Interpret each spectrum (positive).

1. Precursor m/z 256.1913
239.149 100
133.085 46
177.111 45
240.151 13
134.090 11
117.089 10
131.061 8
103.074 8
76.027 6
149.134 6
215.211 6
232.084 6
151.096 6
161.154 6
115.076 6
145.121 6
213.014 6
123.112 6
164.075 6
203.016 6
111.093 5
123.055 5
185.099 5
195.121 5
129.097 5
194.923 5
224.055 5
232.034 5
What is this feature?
Tentative composition C14H26NO3+. It comes off at 1.9 min.

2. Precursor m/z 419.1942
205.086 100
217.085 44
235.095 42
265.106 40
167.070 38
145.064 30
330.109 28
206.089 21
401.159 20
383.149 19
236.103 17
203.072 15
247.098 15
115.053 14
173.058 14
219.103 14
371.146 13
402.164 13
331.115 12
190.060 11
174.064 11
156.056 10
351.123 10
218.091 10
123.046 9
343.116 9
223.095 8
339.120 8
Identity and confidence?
Likely metal adduct ion. It comes off at 3.6 min.

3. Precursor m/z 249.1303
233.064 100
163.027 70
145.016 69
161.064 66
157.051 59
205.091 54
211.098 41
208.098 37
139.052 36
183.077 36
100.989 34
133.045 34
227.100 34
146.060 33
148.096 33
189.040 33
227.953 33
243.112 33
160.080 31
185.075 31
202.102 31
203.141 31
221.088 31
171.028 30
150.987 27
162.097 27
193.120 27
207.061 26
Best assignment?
Tentative composition C11H21O6+. A better scan would help confirm this. It comes off at 2.7 min.

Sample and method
Source: Homo sapiens
Instrument: maXis
Preparation in this study: Skin swab extracts analysed by LC-MS/MS on a Bruker maXis qTOF; reference samples (standards, microbial cultures) run in the same way.
Study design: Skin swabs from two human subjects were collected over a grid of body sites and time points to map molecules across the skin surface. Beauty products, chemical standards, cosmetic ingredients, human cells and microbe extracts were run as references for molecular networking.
Run details: material: skin swab
Study: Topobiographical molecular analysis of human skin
